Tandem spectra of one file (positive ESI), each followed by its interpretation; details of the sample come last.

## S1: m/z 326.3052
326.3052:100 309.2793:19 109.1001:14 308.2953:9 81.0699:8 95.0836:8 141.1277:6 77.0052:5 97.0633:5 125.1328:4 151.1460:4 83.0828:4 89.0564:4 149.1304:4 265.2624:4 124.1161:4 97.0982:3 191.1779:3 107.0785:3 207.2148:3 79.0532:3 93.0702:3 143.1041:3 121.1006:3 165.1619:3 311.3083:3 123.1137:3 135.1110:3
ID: Composition C20H40NO2+; not identified further. tR 416 s.

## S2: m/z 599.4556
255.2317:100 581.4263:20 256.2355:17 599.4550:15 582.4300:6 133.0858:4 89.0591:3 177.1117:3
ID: Tentative composition C31H65O10+. What was isolated is the M+2 isotope of that ion. tR 414 s.

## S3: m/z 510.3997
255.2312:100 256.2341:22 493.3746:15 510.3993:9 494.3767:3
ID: Tentative composition C26H56NO8+. This spectrum alone may not be enough to confirm it. tR 416 s.
Peaks:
  510.3993 precursor
  255.2312 C16H31O2+

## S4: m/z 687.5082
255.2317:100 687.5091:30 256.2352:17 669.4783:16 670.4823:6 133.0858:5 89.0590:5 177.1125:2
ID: Tentative composition C35H73O12+. What was isolated is the M+2 isotope of that ion. tR 412 s.

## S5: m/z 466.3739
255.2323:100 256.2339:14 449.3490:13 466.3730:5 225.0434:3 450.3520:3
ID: Tentative composition C24H52NO7+. A better scan would help confirm this. tR 419 s.

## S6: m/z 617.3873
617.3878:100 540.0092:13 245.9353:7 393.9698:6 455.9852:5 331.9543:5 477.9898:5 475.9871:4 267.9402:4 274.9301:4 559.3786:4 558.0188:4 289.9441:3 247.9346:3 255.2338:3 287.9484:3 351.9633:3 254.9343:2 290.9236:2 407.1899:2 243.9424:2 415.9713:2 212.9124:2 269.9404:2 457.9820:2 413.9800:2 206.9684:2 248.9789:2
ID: Tentative composition C30H58NaO11+. A better scan would help confirm this. tR 413 s.

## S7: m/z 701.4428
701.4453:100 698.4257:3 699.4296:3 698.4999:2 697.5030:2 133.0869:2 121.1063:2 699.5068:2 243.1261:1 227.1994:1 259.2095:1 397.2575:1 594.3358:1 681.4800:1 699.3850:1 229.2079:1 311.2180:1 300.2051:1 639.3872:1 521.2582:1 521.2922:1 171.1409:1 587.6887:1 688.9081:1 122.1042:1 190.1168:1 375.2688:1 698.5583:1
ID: Tentative composition C35H66NaO12+. Another ion of the same compound would help confirm this. tR 420 s.

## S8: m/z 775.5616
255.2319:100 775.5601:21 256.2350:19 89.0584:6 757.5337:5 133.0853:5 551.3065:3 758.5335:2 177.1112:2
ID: Tentative composition C39H81O14+. What was isolated is the M+2 isotope of that ion. tR 410 s.

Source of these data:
Sample origin: Homo sapiens
Acquired on: maXis
Study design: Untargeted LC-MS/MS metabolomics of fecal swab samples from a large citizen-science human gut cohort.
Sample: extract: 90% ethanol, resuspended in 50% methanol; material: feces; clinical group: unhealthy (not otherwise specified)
Dataset: AmericanGut3K dataset
